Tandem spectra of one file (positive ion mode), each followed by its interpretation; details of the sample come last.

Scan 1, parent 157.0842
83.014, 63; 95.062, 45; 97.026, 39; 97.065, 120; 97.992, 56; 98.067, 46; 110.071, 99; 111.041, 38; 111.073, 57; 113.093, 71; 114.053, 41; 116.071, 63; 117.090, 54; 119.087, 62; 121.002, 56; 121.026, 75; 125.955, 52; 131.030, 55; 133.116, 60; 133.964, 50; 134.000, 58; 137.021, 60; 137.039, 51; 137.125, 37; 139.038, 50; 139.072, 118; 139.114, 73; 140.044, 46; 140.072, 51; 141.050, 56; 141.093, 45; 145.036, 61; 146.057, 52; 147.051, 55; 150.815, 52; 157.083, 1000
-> Neutral losses: CO2 to 113.093, C2H6O to 111.041. Composition C6H14NaO3+; not identified further. This ion alone may not settle the call. Eluted at 0.8 min.

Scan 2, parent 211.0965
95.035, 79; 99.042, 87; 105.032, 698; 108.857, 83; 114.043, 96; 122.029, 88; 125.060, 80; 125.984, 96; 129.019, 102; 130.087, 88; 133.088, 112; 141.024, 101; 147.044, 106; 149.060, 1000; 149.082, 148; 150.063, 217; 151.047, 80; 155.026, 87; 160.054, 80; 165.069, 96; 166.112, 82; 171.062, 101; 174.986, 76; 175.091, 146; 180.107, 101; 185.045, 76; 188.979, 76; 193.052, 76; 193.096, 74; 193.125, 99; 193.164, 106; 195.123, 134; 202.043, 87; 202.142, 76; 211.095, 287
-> C11H15O4+; most likely C11H14O4 as [M+H]+. No structure assigned. Confidence 0.81. Eluted at 0.9 min.
Ranked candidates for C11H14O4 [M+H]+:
2-(2-Hydroxyethoxy)ethyl benzoate, O=C(OCCOCCO)c1ccccc1: 0.38
other: 0.62

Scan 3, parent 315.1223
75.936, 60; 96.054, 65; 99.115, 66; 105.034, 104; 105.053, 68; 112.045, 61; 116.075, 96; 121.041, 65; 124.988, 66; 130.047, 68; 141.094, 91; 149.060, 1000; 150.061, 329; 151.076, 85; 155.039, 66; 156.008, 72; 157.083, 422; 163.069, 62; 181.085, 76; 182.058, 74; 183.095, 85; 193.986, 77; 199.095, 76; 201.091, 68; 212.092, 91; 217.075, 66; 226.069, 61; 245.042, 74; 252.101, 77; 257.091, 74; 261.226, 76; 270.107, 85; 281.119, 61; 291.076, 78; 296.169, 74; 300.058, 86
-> [M+H]+ of C18H18O5; best candidate, uncertain: Diethylene glycol dibenzoate, O=C(OCCOCCOC(=O)c1ccccc1)c1ccccc1. A better scan would help confirm this. Confidence 0.50. Eluted at 0.9 min.
Ranked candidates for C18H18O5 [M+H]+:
Diethylene glycol dibenzoate, O=C(OCCOCCOC(=O)c1ccccc1)c1ccccc1: 0.50
other: 0.50

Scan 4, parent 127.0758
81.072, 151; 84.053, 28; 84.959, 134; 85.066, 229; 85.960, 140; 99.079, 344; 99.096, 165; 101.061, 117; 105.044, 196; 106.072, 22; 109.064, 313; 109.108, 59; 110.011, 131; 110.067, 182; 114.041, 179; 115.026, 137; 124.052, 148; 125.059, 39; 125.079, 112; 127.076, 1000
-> Neutral losses: C2H2O to 85.066. C7H11O2+; most likely C7H10O2 as [M+H]+. No structure assigned. Eluted at 1.0 min.

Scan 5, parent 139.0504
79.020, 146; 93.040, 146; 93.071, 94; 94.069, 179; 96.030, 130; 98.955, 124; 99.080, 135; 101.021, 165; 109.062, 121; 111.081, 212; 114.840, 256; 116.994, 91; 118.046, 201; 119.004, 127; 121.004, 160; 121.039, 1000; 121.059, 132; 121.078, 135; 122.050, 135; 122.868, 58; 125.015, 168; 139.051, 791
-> Neutral losses: H2O to 121.039. C6H7N2O2+; most likely C6H6N2O2 as [M+H]+. No structure assigned. Some main peaks are unassigned, so the spectrum may be mixed. Eluted at 1.0 min.

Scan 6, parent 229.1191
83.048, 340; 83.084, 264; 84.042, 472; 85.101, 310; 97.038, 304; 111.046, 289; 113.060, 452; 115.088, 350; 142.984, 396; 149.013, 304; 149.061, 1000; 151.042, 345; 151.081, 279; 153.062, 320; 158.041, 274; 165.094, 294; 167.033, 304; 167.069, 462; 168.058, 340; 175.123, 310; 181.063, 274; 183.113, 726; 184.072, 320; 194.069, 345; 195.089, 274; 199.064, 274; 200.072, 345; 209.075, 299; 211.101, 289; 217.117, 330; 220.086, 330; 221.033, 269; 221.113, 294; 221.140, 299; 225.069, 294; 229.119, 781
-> Neutral losses: CH2O2 to 183.113. Low-mass fragments fit 115.088 C5H11N2O+, 111.046 C6H7O2+, 85.101 C6H13+. No formula scored well. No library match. Eluted at 1.0 min.

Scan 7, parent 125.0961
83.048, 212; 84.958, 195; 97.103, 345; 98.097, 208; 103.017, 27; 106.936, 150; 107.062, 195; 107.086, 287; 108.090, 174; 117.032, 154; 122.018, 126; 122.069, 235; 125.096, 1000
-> Neutral losses: H2O to 107.086, C3H6 to 83.048. Fragments: 107.086 C8H11+, 97.103 C7H13+, 83.048 C5H7O+. Best ion formula, uncertain: C8H13O+. Eluted at 1.1 min.

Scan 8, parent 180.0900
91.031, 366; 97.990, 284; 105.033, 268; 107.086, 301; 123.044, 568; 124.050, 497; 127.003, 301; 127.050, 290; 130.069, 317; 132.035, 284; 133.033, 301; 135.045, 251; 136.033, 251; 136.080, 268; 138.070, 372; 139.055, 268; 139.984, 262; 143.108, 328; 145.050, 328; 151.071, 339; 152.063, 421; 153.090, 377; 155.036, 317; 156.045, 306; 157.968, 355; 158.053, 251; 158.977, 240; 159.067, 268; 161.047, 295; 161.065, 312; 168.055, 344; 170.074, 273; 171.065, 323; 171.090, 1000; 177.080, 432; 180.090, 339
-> Low-mass fragments fit 107.086 C8H11+. No formula scored well. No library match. Eluted at 1.1 min.

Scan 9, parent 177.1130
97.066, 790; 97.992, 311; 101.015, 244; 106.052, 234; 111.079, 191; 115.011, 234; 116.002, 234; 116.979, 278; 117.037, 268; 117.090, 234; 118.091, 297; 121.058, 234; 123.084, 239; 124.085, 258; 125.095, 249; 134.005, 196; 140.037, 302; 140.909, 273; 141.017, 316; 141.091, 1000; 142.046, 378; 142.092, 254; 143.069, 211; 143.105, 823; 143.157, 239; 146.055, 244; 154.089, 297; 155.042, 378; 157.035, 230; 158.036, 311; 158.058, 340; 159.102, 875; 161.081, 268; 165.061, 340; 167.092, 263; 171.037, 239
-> Neutral losses: H2O to 159.102, 2 H2O to 141.091. Best ion formula, uncertain: C8H17O4+. Some main peaks are unassigned, so the spectrum may be mixed. Eluted at 1.1 min.

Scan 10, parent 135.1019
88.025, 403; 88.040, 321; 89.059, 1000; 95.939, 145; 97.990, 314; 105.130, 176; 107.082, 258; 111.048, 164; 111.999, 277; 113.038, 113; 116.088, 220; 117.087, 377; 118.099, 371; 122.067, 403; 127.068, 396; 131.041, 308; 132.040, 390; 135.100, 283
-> Neutral losses: C2H6O to 89.059. C6H15O3+; most likely C6H14O3 as [M+H]+. No structure assigned. Some main peaks are unassigned, so the spectrum may be mixed. Eluted at 1.1 min.

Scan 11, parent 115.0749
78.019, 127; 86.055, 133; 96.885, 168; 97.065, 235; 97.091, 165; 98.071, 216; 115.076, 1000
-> Neutral losses: H2O to 97.065. Best ion formula, uncertain: C6H11O2+. Eluted at 1.2 min.

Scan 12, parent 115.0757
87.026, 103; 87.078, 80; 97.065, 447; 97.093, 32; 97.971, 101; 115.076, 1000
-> Neutral losses: H2O to 97.065. C6H11O2+; most likely C6H10O2 as [M+H]+. No structure assigned. Confidence 0.89. Eluted at 1.2 min.
Ranked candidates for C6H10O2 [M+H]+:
3-Methyl-2,4-pentanedione, CC(=O)C(C)C(C)=O: 0.09
Gamma-Caprolactone, CCC1CCC(=O)O1: 0.07
Adipaldehyde, O=CCCCCC=O: 0.04
other: 0.80

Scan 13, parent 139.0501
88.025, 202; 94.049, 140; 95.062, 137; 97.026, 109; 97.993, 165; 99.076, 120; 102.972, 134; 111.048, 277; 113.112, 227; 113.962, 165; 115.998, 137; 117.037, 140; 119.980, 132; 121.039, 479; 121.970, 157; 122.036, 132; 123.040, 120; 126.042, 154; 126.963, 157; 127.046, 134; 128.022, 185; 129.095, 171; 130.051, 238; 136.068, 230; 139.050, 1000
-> Neutral losses: H2O to 121.039. C6H7N2O2+; most likely C6H6N2O2 as [M+H]+. No structure assigned. Some main peaks are unassigned, so the spectrum may be mixed. Eluted at 1.2 min.

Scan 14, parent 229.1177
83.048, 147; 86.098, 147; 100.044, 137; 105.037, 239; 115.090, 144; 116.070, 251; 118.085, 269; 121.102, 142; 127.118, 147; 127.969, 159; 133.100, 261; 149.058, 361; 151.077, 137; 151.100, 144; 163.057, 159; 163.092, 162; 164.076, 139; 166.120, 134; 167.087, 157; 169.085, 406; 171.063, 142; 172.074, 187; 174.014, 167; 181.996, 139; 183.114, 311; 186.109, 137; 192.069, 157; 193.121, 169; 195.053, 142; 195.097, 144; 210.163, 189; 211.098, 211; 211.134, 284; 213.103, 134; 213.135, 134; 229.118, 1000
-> Best ion formula, uncertain: C10H17N2O4+. A better scan would help confirm this. Eluted at 1.2 min.

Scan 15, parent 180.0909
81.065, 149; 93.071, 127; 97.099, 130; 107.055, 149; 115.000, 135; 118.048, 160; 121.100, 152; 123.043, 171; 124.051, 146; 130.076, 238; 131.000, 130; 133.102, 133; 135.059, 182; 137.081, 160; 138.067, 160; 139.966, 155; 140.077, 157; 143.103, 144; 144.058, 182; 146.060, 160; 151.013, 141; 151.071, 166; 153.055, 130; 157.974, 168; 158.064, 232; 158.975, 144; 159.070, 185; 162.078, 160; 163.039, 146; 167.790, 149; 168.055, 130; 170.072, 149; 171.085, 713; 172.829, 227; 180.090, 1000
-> No formula scored well. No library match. Eluted at 1.2 min.

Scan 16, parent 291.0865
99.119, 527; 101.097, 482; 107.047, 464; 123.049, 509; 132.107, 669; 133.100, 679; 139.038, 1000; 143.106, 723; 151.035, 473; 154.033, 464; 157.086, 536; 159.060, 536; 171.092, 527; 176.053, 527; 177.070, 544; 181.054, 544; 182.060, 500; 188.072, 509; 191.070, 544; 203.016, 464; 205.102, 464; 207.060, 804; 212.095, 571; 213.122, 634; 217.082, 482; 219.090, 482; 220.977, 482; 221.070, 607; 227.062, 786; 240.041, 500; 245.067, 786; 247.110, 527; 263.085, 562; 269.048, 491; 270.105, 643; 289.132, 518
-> Assigned ions: 191.070 C11H11O3+, 177.070 C14H9+, 139.038 C7H7O3+. Best ion formula, uncertain: C15H15O6+. Some main peaks are unassigned, so the spectrum may be mixed. Eluted at 1.3 min.

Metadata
Source: Homo sapiens
MS platform: maXis (Bruker Daltonics maXis series)
Preparation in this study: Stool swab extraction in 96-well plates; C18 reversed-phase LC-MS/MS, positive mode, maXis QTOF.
Material: human stool
Project: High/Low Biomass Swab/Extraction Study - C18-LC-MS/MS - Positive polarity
Tags: HighBiomass, LowBiomass
Accession: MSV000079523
